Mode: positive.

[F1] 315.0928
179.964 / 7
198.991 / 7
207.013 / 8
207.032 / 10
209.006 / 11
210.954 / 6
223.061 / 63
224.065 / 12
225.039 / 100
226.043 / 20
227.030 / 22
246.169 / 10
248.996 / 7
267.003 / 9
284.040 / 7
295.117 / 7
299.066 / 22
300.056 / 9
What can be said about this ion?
Reads as siloxane background ion. A better scan would help confirm this. Retention time: 398 s.

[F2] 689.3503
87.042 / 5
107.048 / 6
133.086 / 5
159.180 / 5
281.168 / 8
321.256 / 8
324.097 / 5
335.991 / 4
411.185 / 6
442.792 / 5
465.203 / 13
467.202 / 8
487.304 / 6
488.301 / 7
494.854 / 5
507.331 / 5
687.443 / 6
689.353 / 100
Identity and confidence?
Tentative composition C35H54NaO12+. Retention time: 400 s.

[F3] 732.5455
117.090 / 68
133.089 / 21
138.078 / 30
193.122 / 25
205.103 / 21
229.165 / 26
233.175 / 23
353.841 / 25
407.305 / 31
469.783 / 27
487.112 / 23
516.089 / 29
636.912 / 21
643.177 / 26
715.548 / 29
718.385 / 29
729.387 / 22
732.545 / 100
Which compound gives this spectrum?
Tentative composition C36H78NO13+. Another ion of the same compound would help confirm this. Some main peaks are unassigned, so the spectrum may be mixed. Retention time: 409 s.

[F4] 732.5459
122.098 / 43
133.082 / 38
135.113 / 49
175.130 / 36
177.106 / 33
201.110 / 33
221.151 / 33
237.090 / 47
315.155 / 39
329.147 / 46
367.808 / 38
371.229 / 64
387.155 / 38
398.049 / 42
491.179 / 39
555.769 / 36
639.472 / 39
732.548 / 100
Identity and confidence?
Tentative composition C36H78NO13+. Retention time: 411 s.

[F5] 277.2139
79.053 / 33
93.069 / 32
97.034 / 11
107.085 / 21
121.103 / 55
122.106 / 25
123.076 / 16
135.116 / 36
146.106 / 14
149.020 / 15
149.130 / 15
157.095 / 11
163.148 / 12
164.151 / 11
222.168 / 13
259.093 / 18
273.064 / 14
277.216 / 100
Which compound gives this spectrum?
Ion formula C18H29O2+; adduct and structure open. A better scan would help confirm this. Retention time: 412 s.

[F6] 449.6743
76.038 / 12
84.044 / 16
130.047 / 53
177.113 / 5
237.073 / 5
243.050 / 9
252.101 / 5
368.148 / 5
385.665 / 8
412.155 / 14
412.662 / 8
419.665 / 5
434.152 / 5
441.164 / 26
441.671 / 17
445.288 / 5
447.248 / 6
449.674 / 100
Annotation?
By mass alone: 84.044 C4H6NO+, 76.038 C2H6NO2+. Often a marker: 84.044 (glutamate or glutamine fragment); isomers are possible. Retention time: 414 s.

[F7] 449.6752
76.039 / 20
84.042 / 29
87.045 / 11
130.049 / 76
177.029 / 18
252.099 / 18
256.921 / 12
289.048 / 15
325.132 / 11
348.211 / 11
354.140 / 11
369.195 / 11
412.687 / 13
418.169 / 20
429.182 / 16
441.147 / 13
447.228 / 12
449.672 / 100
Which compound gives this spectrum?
By mass alone: 87.045 C4H7O2+, 76.039 C2H6NO2+. Retention time: 415 s.

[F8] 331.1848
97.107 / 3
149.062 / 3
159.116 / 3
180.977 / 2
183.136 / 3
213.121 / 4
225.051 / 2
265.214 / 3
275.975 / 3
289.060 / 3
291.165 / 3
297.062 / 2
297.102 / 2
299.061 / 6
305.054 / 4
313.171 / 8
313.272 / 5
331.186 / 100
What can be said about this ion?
Tentative composition C18H28NaO4+. Another ion of the same compound would help confirm this. Retention time: 416 s.

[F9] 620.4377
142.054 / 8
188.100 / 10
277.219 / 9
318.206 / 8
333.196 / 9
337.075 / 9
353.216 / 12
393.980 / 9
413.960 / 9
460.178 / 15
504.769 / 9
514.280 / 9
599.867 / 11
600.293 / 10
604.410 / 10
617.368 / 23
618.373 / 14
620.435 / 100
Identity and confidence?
Ion formula C32H62NO10+; adduct and structure open. A better scan would help confirm this. Retention time: 419 s.

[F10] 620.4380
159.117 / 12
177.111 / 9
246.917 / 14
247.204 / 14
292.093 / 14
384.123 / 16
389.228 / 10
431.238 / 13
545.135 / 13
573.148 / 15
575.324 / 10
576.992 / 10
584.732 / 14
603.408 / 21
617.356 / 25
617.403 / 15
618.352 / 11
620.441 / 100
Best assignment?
Tentative composition C32H62NO10+. A better scan would help confirm this. Retention time: 423 s.

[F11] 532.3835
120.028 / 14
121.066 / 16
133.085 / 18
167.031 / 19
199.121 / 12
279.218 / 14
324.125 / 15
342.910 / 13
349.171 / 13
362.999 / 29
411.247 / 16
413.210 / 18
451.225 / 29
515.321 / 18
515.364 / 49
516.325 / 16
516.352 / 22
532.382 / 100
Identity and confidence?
Ion formula C28H54NO8+; adduct and structure open. A better scan would help confirm this. Retention time: 423 s.

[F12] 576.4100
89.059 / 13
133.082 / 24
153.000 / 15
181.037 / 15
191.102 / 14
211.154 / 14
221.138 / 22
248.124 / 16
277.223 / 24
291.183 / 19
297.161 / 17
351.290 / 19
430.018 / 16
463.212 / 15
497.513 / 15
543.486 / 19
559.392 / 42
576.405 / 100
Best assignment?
Ion formula C30H58NO9+; adduct and structure open. A better scan would help confirm this. Retention time: 424 s.

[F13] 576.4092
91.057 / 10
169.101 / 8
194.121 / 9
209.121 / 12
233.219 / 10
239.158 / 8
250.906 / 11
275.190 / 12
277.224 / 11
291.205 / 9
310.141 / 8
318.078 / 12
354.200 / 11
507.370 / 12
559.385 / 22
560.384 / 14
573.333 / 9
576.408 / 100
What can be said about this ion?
Ion formula C30H58NO9+; adduct and structure open. A better scan would help confirm this. Retention time: 425 s.

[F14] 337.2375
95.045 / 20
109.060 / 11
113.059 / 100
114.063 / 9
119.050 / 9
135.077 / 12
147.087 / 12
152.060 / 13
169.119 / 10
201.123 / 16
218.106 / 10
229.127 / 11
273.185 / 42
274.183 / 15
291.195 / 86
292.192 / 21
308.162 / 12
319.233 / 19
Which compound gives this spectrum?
Tentative composition C20H33O4+. Retention time: 431 s.
Assigned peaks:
113.059 = C6H9O2+
119.050 = C8H7O+
273.185 = C18H25O2+ (C2H8O2 lost)
291.195 = C18H27O3+ (C2H6O lost)

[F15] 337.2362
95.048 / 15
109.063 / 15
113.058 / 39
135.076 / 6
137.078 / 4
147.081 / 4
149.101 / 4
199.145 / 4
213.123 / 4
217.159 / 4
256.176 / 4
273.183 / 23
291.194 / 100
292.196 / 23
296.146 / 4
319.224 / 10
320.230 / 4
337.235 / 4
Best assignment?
Ion C20H33O4+, likely [M+H]+ of C20H32O4; structure open. Class: Fatty Acyls. Retention time: 433 s.
Assigned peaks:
95.048 = C6H7O+
113.058 = C6H9O2+
147.081 = C10H11O+
217.159 = C15H21O+
273.183 = C18H25O2+ (C2H8O2 lost)
291.194 = C18H27O3+ (C2H6O lost)
319.224 = C20H31O3+ (H2O lost)
337.235 = C20H33O4+ (precursor)

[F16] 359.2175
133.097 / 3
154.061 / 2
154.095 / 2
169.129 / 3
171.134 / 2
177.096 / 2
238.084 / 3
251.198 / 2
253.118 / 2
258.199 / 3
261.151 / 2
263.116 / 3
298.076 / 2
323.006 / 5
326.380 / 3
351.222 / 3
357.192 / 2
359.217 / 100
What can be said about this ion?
Tentative composition C20H32NaO4+. A better scan would help confirm this. Retention time: 433 s.

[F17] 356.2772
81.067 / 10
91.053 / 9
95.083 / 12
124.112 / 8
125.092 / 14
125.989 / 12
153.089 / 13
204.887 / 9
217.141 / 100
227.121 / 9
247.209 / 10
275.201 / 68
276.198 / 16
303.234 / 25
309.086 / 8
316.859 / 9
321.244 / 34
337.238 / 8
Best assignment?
Tentative composition C20H38NO4+. A better scan would help confirm this. Retention time: 434 s.
Assigned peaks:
91.053 = C7H7+
124.112 = C8H14N+
153.089 = C9H13O2+
217.141 = C11H21O4+
275.201 = C18H27O2+ (C2H11NO2 lost)
321.244 = C20H33O3+ (H2O + NH3 lost)

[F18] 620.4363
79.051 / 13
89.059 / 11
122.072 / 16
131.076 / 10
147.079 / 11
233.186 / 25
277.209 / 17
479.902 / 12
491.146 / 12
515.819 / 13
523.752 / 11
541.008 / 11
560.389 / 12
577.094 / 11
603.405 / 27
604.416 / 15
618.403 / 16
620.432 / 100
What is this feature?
Tentative composition C32H62NO10+. Retention time: 434 s.

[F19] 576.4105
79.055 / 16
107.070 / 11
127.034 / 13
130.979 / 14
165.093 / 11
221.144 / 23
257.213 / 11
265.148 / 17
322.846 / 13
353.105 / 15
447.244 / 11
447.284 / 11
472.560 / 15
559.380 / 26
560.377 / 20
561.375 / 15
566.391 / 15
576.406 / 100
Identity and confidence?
Ion formula C30H58NO9+; adduct and structure open. A better scan would help confirm this. Retention time: 434 s.

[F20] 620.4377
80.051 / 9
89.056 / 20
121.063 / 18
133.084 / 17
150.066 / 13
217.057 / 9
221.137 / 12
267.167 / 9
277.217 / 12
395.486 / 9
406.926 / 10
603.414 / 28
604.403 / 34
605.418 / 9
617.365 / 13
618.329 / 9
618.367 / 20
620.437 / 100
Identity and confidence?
Ion formula C32H62NO10+; adduct and structure open. A better scan would help confirm this. Retention time: 436 s.

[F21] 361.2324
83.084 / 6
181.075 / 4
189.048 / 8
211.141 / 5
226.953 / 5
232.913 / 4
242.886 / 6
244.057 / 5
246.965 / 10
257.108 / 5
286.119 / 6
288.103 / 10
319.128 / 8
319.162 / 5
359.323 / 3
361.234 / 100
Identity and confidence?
Tentative composition C20H34NaO4+. A better scan would help confirm this. Retention time: 436 s.

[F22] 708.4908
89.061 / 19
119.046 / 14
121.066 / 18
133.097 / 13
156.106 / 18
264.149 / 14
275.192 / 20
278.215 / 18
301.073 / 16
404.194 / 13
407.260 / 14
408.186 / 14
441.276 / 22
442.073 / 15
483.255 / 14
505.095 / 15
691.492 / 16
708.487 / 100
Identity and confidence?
Tentative composition C36H70NO12+. A better scan would help confirm this. Retention time: 437 s.

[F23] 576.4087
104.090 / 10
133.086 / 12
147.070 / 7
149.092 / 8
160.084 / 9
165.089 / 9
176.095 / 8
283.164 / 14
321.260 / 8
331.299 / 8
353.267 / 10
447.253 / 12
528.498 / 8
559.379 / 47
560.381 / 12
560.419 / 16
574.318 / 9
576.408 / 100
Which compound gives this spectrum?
Ion formula C30H58NO9+; adduct and structure open. A better scan would help confirm this. Retention time: 437 s.

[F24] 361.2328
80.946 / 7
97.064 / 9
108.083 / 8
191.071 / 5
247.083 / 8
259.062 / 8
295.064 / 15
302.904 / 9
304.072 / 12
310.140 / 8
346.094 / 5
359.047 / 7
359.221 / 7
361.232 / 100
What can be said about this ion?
Tentative composition C20H34NaO4+. A better scan would help confirm this. Retention time: 437 s.

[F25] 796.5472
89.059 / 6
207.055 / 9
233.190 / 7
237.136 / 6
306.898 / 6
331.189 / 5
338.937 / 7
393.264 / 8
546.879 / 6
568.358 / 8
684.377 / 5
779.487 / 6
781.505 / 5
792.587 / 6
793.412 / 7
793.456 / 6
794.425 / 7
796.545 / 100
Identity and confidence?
Tentative composition C40H78NO14+. A better scan would help confirm this. Retention time: 439 s.

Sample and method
Sample origin: Citrus sinensis
Acquired on: maXis 4G
Sample metadata: extract: ethanol (100%); material: leaf
Data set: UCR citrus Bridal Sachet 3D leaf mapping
